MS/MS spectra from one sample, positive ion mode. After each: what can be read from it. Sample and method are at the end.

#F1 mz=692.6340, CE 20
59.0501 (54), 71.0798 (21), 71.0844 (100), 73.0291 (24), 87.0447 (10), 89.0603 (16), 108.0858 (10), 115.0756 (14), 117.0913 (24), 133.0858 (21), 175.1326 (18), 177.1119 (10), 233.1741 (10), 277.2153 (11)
Best ion formula, uncertain: C47H82NO2+. RT 17.6 min.
Structure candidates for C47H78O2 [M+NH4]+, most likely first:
  CCC=CCC=CCC=CCCCCCCCCC(=O)OC1CCC2(C)C(=CCC3C2CCC2(C)C(C(C)CCC(C)C(C)C)CCC32)C1 4%
  CCCCCC=CCC=CCC=CCCCCC(=O)OC1CCC2(C)C(=CCC3C2CCC2(C)C(C(C)CCC(CC)C(C)C)CCC32)C1 3%
  something else 93%
Peak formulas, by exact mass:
  m/z 277.2153 C18H29O2+
  m/z 117.0913 C6H13O2+
  m/z 115.0756 C6H11O2+
  m/z 87.0447 C4H7O2+
  m/z 73.0291 C3H5O2+
  m/z 71.0844 C5H11+
  m/z 59.0501 C3H7O+

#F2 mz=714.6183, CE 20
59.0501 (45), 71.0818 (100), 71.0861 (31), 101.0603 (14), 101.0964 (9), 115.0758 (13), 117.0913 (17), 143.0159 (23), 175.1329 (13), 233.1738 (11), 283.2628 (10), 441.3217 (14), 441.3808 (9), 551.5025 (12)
Best ion formula, uncertain: C47H81NNaO2+. Another ion of the same compound would help confirm this. RT 18.0 min.
Peak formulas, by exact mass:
  m/z 283.2628 C18H35O2+
  m/z 117.0913 C6H13O2+
  m/z 115.0758 C6H11O2+
  m/z 101.0964 C6H13O+
  m/z 101.0603 C5H9O2+
  m/z 71.0861 C5H11+
  m/z 59.0501 C3H7O+

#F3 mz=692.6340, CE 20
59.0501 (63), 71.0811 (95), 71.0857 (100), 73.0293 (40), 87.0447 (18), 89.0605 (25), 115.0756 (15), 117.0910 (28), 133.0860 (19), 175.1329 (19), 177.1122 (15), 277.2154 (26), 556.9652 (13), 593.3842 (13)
Best ion formula, uncertain: C47H82NO2+. RT 19.0 min.
Peak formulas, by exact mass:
  m/z 277.2154 C18H29O2+
  m/z 117.0910 C6H13O2+
  m/z 115.0756 C6H11O2+
  m/z 87.0447 C4H7O2+
  m/z 73.0293 C3H5O2+
  m/z 71.0857 C5H11+
  m/z 59.0501 C3H7O+

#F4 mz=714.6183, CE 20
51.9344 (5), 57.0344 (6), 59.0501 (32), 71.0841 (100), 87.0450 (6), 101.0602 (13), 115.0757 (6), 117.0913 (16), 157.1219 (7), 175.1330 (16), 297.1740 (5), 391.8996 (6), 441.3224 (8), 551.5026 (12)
Best ion formula, uncertain: C47H81NNaO2+. Another ion of the same compound would help confirm this. RT 19.8 min.
Peak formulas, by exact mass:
  m/z 117.0913 C6H13O2+
  m/z 115.0757 C6H11O2+
  m/z 101.0602 C5H9O2+
  m/z 87.0450 C4H7O2+
  m/z 71.0841 C5H11+
  m/z 59.0501 C3H7O+
  m/z 57.0344 C3H5O+

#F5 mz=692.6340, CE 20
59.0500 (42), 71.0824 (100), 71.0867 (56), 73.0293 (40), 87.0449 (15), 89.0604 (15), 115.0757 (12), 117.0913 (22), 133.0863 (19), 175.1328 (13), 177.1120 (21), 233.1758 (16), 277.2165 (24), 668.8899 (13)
Best ion formula, uncertain: C47H82NO2+. RT 19.9 min.
Peak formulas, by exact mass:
  m/z 277.2165 C18H29O2+
  m/z 117.0913 C6H13O2+
  m/z 115.0757 C6H11O2+
  m/z 87.0449 C4H7O2+
  m/z 73.0293 C3H5O2+
  m/z 71.0867 C5H11+
  m/z 59.0500 C3H7O+

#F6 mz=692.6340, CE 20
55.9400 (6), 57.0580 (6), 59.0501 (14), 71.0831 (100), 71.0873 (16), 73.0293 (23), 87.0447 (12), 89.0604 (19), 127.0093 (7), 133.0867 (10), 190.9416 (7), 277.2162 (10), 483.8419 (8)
Best ion formula, uncertain: C47H82NO2+. Some main peaks are unassigned, so the spectrum may be mixed. RT 20.5 min.

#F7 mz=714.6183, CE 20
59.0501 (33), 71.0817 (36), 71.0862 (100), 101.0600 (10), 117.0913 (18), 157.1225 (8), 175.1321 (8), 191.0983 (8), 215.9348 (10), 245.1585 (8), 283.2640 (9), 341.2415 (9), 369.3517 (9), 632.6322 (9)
A weak lead: CE 22:6, C49H76O2, [M+NH4]+. This scan alone may not settle the call. RT 21.2 min.
Peak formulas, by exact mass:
  m/z 369.3517 C27H45+
  m/z 283.2640 C18H35O2+
  m/z 117.0913 C6H13O2+
  m/z 101.0600 C5H9O2+
  m/z 71.0862 C5H11+
  m/z 59.0501 C3H7O+

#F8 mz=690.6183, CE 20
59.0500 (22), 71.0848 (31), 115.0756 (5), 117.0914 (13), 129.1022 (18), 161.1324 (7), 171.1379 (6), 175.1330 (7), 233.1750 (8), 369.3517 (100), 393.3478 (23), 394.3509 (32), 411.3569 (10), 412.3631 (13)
Probably CE 20:4, C47H76O2, as [M+NH4]+. RT 21.6 min.
Peak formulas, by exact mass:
  m/z 393.3478 C29H45+
  m/z 369.3517 C27H45+
  m/z 171.1379 C10H19O2+
  m/z 161.1324 C12H17+
  m/z 117.0914 C6H13O2+
  m/z 115.0756 C6H11O2+
  m/z 71.0848 C5H11+
  m/z 59.0500 C3H7O+

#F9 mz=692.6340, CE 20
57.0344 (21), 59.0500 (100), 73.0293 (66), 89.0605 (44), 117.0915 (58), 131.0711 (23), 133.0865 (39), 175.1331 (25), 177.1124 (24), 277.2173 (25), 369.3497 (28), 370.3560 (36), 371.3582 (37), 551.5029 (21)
Best ion formula, uncertain: C47H82NO2+. Class: Steroids and steroid derivatives. This scan alone may not settle the call. RT 21.7 min.
Peak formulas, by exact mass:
  m/z 369.3497 C27H45+
  m/z 277.2173 C18H29O2+
  m/z 117.0915 C6H13O2+
  m/z 73.0293 C3H5O2+
  m/z 59.0500 C3H7O+
  m/z 57.0344 C3H5O+

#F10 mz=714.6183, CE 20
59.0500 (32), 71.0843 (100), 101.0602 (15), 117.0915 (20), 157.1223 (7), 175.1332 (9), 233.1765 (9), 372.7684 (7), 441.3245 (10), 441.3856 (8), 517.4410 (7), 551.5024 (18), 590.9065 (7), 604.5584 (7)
Best ion formula, uncertain: C47H81NNaO2+. Another ion of the same compound would help confirm this. RT 22.0 min.
Peak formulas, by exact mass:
  m/z 117.0915 C6H13O2+
  m/z 101.0602 C5H9O2+
  m/z 71.0843 C5H11+
  m/z 59.0500 C3H7O+

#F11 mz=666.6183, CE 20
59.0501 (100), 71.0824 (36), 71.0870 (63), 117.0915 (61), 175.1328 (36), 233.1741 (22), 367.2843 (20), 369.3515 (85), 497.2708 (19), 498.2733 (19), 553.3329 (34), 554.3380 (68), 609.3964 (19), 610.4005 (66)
The ion is C45H80NO2+. Class: Steroids and steroid derivatives. This scan alone may not settle the call. RT 23.0 min.
Peak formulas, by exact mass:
  m/z 369.3515 C27H45+
  m/z 117.0915 C6H13O2+
  m/z 71.0870 C5H11+
  m/z 59.0501 C3H7O+

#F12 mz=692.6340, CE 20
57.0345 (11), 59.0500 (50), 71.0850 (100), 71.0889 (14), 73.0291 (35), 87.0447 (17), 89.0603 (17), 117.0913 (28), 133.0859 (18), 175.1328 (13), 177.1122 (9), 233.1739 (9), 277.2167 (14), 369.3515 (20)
Best ion formula, uncertain: C47H82NO2+. RT 23.6 min.
Peak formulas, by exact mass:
  m/z 369.3515 C27H45+
  m/z 277.2167 C18H29O2+
  m/z 117.0913 C6H13O2+
  m/z 87.0447 C4H7O2+
  m/z 73.0291 C3H5O2+
  m/z 71.0850 C5H11+
  m/z 59.0500 C3H7O+
  m/z 57.0345 C3H5O+

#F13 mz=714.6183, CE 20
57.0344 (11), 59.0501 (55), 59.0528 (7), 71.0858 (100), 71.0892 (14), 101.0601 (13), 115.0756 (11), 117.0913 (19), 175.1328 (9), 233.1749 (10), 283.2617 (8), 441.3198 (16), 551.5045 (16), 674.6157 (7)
Best ion formula, uncertain: C47H81NNaO2+. Another ion of the same compound would help confirm this. RT 23.8 min.
Peak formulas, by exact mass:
  m/z 283.2617 C18H35O2+
  m/z 117.0913 C6H13O2+
  m/z 115.0756 C6H11O2+
  m/z 101.0601 C5H9O2+
  m/z 71.0858 C5H11+
  m/z 59.0501 C3H7O+
  m/z 57.0344 C3H5O+

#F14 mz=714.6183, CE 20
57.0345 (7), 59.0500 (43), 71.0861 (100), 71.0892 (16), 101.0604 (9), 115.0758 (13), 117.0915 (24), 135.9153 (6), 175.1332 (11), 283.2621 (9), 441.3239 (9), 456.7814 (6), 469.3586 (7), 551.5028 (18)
Best ion formula, uncertain: C47H81NNaO2+. Another ion of the same compound would help confirm this. RT 24.9 min.
Peak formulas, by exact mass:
  m/z 283.2621 C18H35O2+
  m/z 117.0915 C6H13O2+
  m/z 115.0758 C6H11O2+
  m/z 101.0604 C5H9O2+
  m/z 71.0861 C5H11+
  m/z 59.0500 C3H7O+
  m/z 57.0345 C3H5O+

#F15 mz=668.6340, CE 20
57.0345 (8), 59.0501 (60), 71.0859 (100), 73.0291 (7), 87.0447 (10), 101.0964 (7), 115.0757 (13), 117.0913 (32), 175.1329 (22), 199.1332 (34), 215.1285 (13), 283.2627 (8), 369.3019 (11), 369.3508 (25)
Probably CE 18:1, C45H78O2, as [M+NH4]+. This scan alone may not settle the call. RT 25.0 min.
Peak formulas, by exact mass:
  m/z 369.3508 C27H45+
  m/z 283.2627 C18H35O2+
  m/z 117.0913 C6H13O2+
  m/z 115.0757 C6H11O2+
  m/z 101.0964 C6H13O+
  m/z 87.0447 C4H7O2+
  m/z 73.0291 C3H5O2+
  m/z 71.0859 C5H11+
  m/z 59.0501 C3H7O+
  m/z 57.0345 C3H5O+

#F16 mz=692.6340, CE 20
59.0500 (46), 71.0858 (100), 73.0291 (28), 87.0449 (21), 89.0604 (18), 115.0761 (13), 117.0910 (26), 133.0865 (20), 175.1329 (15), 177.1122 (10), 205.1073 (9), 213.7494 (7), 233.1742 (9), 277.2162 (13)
Best ion formula, uncertain: C47H82NO2+. RT 25.3 min.
Peak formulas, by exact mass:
  m/z 277.2162 C18H29O2+
  m/z 117.0910 C6H13O2+
  m/z 115.0761 C6H11O2+
  m/z 87.0449 C4H7O2+
  m/z 73.0291 C3H5O2+
  m/z 71.0858 C5H11+
  m/z 59.0500 C3H7O+

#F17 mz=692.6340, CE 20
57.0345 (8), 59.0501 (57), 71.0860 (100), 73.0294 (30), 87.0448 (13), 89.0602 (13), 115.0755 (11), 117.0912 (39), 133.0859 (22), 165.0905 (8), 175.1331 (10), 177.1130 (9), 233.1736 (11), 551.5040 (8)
Best ion formula, uncertain: C47H82NO2+. RT 26.2 min.
Structure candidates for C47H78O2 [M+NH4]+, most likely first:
  CCCCCC=CCC=CCC=CCCCCC(=O)OC1CCC2(C)C(=CCC3C2CCC2(C)C(C(C)CCC(CC)C(C)C)CCC32)C1 6%
  CCCCCC=CCC=CCC=CCC=CCCCC(=O)OC1CCC2(C)C(CCC3C2CCC2(C)C(C(C)CCCC(C)C)CCC32)C1 5%
  something else 89%
Peak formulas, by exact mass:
  m/z 165.0905 C10H13O2+
  m/z 117.0912 C6H13O2+
  m/z 115.0755 C6H11O2+
  m/z 87.0448 C4H7O2+
  m/z 73.0294 C3H5O2+
  m/z 71.0860 C5H11+
  m/z 59.0501 C3H7O+
  m/z 57.0345 C3H5O+

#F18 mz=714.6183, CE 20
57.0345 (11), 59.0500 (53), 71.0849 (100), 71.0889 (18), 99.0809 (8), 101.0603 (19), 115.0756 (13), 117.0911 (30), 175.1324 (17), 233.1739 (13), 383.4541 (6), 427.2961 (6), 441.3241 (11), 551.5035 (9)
Best ion formula, uncertain: C47H81NNaO2+. Another ion of the same compound would help confirm this. RT 26.3 min.
Peak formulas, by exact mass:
  m/z 117.0911 C6H13O2+
  m/z 115.0756 C6H11O2+
  m/z 101.0603 C5H9O2+
  m/z 99.0809 C6H11O+
  m/z 71.0849 C5H11+
  m/z 59.0500 C3H7O+
  m/z 57.0345 C3H5O+

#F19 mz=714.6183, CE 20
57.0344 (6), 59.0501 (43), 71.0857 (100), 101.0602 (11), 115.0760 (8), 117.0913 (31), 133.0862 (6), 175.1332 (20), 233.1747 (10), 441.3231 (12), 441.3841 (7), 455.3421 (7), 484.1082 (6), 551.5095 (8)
Best ion formula, uncertain: C47H81NNaO2+. Another ion of the same compound would help confirm this. RT 27.2 min.
Peak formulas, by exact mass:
  m/z 117.0913 C6H13O2+
  m/z 115.0760 C6H11O2+
  m/z 101.0602 C5H9O2+
  m/z 71.0857 C5H11+
  m/z 59.0501 C3H7O+
  m/z 57.0344 C3H5O+

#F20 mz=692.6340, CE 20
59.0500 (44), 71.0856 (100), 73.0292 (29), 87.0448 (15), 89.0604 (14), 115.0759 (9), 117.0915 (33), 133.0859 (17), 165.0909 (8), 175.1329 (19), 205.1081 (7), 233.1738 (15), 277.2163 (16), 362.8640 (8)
Best ion formula, uncertain: C47H82NO2+. RT 27.3 min.
Peak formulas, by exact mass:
  m/z 277.2163 C18H29O2+
  m/z 165.0909 C10H13O2+
  m/z 117.0915 C6H13O2+
  m/z 115.0759 C6H11O2+
  m/z 87.0448 C4H7O2+
  m/z 73.0292 C3H5O2+
  m/z 71.0856 C5H11+
  m/z 59.0500 C3H7O+

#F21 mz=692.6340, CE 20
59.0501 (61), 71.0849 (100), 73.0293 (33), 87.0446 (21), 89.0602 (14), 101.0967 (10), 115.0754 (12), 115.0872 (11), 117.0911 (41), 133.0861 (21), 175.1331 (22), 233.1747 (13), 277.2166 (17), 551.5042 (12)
Best ion formula, uncertain: C47H82NO2+. RT 28.2 min.
Structure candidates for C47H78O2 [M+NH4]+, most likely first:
  CCCCCC=CCC=CCC=CCCCCC(=O)OC1CCC2(C)C(=CCC3C2CCC2(C)C(C(C)CCC(CC)C(C)C)CCC32)C1 6%
  CCCCCC=CCC=CCC=CCC=CCCCC(=O)OC1CCC2(C)C(CCC3C2CCC2(C)C(C(C)CCCC(C)C)CCC32)C1 5%
  something else 89%
Peak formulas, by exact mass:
  m/z 277.2166 C18H29O2+
  m/z 117.0911 C6H13O2+
  m/z 115.0754 C6H11O2+
  m/z 101.0967 C6H13O+
  m/z 87.0446 C4H7O2+
  m/z 73.0293 C3H5O2+
  m/z 71.0849 C5H11+
  m/z 59.0501 C3H7O+

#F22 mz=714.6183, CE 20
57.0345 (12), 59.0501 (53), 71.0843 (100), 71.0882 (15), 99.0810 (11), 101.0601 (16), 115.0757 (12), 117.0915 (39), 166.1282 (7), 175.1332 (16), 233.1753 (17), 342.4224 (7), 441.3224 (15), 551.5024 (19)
Best ion formula, uncertain: C47H81NNaO2+. Another ion of the same compound would help confirm this. RT 28.9 min.
Peak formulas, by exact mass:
  m/z 117.0915 C6H13O2+
  m/z 115.0757 C6H11O2+
  m/z 101.0601 C5H9O2+
  m/z 99.0810 C6H11O+
  m/z 71.0843 C5H11+
  m/z 59.0501 C3H7O+
  m/z 57.0345 C3H5O+

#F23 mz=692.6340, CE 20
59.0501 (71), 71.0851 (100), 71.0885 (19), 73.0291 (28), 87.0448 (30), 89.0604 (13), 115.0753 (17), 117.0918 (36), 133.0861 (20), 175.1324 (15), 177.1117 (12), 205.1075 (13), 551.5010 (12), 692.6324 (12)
Best ion formula, uncertain: C47H82NO2+. RT 29.3 min.
Structure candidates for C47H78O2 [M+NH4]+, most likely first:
  CCCCCC=CCC=CCC=CCCCCC(=O)OC1CCC2(C)C(=CCC3C2CCC2(C)C(C(C)CCC(CC)C(C)C)CCC32)C1 6%
  CCCCCC=CCC=CCC=CCC=CCCCC(=O)OC1CCC2(C)C(CCC3C2CCC2(C)C(C(C)CCCC(C)C)CCC32)C1 5%
  something else 89%
Peak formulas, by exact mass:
  m/z 692.6324 precursor
  m/z 117.0918 C6H13O2+
  m/z 115.0753 C6H11O2+
  m/z 87.0448 C4H7O2+
  m/z 73.0291 C3H5O2+
  m/z 71.0851 C5H11+
  m/z 59.0501 C3H7O+

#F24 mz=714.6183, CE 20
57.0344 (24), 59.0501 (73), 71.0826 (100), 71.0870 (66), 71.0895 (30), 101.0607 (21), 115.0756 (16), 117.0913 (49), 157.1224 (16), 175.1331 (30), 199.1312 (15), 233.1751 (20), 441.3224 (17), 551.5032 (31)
Best ion formula, uncertain: C47H81NNaO2+. Another ion of the same compound would help confirm this. RT 30.0 min.
Peak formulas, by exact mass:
  m/z 117.0913 C6H13O2+
  m/z 115.0756 C6H11O2+
  m/z 101.0607 C5H9O2+
  m/z 71.0870 C5H11+
  m/z 59.0501 C3H7O+
  m/z 57.0344 C3H5O+

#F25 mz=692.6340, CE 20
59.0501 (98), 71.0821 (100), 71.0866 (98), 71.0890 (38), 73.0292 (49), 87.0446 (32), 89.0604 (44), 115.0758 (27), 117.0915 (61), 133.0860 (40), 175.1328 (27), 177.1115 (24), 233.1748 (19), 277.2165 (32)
Best ion formula, uncertain: C47H82NO2+. RT 30.5 min.
Peak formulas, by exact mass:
  m/z 277.2165 C18H29O2+
  m/z 117.0915 C6H13O2+
  m/z 115.0758 C6H11O2+
  m/z 87.0446 C4H7O2+
  m/z 73.0292 C3H5O2+
  m/z 71.0866 C5H11+
  m/z 59.0501 C3H7O+

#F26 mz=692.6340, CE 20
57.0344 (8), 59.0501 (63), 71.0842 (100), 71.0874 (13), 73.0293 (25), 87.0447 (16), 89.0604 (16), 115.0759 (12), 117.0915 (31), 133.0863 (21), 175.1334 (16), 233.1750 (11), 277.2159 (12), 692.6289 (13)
Best ion formula, uncertain: C47H82NO2+. RT 31.0 min.
Structure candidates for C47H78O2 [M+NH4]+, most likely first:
  CCC=CCC=CCC=CCCCCCCCCC(=O)OC1CCC2(C)C(=CCC3C2CCC2(C)C(C(C)CCC(C)C(C)C)CCC32)C1 4%
  CCCCCC=CCC=CCC=CCCCCC(=O)OC1CCC2(C)C(=CCC3C2CCC2(C)C(C(C)CCC(CC)C(C)C)CCC32)C1 3%
  something else 93%
Peak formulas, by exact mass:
  m/z 692.6289 precursor
  m/z 277.2159 C18H29O2+
  m/z 117.0915 C6H13O2+
  m/z 115.0759 C6H11O2+
  m/z 87.0447 C4H7O2+
  m/z 73.0293 C3H5O2+
  m/z 71.0842 C5H11+
  m/z 59.0501 C3H7O+
  m/z 57.0344 C3H5O+

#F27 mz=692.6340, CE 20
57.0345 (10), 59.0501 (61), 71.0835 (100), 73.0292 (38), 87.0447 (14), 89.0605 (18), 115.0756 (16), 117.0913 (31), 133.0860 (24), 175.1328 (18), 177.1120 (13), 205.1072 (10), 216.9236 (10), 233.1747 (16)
Best ion formula, uncertain: C47H82NO2+. RT 31.9 min.

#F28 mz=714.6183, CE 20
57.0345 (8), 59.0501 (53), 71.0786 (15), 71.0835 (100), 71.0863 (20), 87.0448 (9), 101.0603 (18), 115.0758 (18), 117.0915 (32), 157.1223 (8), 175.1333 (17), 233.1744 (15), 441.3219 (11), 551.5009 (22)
Best ion formula, uncertain: C47H81NNaO2+. Another ion of the same compound would help confirm this. RT 32.6 min.
Peak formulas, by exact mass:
  m/z 117.0915 C6H13O2+
  m/z 115.0758 C6H11O2+
  m/z 101.0603 C5H9O2+
  m/z 87.0448 C4H7O2+
  m/z 71.0863 C5H11+
  m/z 59.0501 C3H7O+
  m/z 57.0345 C3H5O+

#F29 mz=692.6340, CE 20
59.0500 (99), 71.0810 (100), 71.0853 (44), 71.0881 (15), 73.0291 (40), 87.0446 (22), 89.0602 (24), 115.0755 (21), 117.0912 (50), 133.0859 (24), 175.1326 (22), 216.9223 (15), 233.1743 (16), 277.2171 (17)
Best ion formula, uncertain: C47H82NO2+. RT 32.7 min.
Structure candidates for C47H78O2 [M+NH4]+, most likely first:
  CCC=CCC=CCC=CCCCCCCCCC(=O)OC1CCC2(C)C(=CCC3C2CCC2(C)C(C(C)CCC(C)C(C)C)CCC32)C1 4%
  CCCCCC=CCC=CCC=CCCCCC(=O)OC1CCC2(C)C(=CCC3C2CCC2(C)C(C(C)CCC(CC)C(C)C)CCC32)C1 3%
  something else 93%
Peak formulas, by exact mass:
  m/z 277.2171 C18H29O2+
  m/z 117.0912 C6H13O2+
  m/z 115.0755 C6H11O2+
  m/z 87.0446 C4H7O2+
  m/z 73.0291 C3H5O2+
  m/z 71.0853 C5H11+
  m/z 59.0500 C3H7O+

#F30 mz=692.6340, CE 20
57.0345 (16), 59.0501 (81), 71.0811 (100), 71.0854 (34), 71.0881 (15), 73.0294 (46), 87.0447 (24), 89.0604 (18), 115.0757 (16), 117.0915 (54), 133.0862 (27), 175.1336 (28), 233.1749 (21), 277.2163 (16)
Best ion formula, uncertain: C47H82NO2+. RT 33.3 min.
Structure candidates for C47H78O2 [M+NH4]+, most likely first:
  CCC=CCC=CCC=CCCCCCCCCC(=O)OC1CCC2(C)C(=CCC3C2CCC2(C)C(C(C)CCC(C)C(C)C)CCC32)C1 4%
  CCCCCC=CCC=CCC=CCCCCC(=O)OC1CCC2(C)C(=CCC3C2CCC2(C)C(C(C)CCC(CC)C(C)C)CCC32)C1 3%
  something else 93%
Peak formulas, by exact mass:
  m/z 277.2163 C18H29O2+
  m/z 117.0915 C6H13O2+
  m/z 115.0757 C6H11O2+
  m/z 87.0447 C4H7O2+
  m/z 73.0294 C3H5O2+
  m/z 71.0854 C5H11+
  m/z 59.0501 C3H7O+
  m/z 57.0345 C3H5O+

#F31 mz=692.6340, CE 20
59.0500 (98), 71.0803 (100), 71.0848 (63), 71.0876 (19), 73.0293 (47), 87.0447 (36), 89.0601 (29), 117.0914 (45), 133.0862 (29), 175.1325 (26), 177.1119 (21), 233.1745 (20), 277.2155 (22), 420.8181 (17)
Best ion formula, uncertain: C47H82NO2+. RT 33.9 min.
Structure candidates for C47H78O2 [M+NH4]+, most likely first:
  CCC=CCC=CCC=CCCCCCCCCC(=O)OC1CCC2(C)C(=CCC3C2CCC2(C)C(C(C)CCC(C)C(C)C)CCC32)C1 4%
  CCCCCC=CCC=CCC=CCCCCC(=O)OC1CCC2(C)C(=CCC3C2CCC2(C)C(C(C)CCC(CC)C(C)C)CCC32)C1 3%
  something else 93%
Peak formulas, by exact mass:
  m/z 277.2155 C18H29O2+
  m/z 117.0914 C6H13O2+
  m/z 87.0447 C4H7O2+
  m/z 73.0293 C3H5O2+
  m/z 71.0848 C5H11+
  m/z 59.0500 C3H7O+

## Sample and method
Source: Homo sapiens
Acquired on: Thermo Q Exactive Plus Orbitrap
Sample metadata: material: adipose tissue; clinical group: obese; depot location: Subcutaneous
Dataset: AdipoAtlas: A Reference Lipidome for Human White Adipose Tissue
